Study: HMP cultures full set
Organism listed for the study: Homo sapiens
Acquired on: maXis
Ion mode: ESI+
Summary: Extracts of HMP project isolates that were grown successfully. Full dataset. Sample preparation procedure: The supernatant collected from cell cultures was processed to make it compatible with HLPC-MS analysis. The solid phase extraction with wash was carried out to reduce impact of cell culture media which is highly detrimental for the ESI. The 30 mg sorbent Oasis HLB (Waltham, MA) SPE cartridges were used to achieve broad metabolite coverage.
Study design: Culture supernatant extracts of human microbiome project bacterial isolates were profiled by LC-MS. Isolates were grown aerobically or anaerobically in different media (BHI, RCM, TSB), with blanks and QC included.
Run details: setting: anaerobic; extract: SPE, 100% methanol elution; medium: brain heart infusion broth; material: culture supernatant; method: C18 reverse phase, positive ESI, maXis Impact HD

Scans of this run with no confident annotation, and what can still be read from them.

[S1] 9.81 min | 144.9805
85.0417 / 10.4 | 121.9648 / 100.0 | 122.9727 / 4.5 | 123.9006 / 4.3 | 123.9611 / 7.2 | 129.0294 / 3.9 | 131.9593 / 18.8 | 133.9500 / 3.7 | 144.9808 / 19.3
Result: Reads as inorganic or metal-containing ion.

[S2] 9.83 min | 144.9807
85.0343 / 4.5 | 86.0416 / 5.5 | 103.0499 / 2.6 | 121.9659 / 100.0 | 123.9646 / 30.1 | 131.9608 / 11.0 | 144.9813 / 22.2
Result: Reads as inorganic or metal-containing ion.

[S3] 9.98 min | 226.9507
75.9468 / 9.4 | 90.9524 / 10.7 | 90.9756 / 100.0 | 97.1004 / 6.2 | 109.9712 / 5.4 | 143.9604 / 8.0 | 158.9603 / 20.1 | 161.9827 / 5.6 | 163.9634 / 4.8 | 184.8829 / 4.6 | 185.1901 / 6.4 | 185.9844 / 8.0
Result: Likely salt cluster ion: C3HO4F3Na3+.

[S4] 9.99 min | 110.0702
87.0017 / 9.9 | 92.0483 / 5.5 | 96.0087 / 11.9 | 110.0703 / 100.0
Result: The ion is C5H8N3+. A better scan would help confirm this.

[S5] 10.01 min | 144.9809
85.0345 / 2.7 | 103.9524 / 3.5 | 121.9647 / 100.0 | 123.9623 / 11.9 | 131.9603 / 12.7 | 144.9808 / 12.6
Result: Reads as inorganic or metal-containing ion.
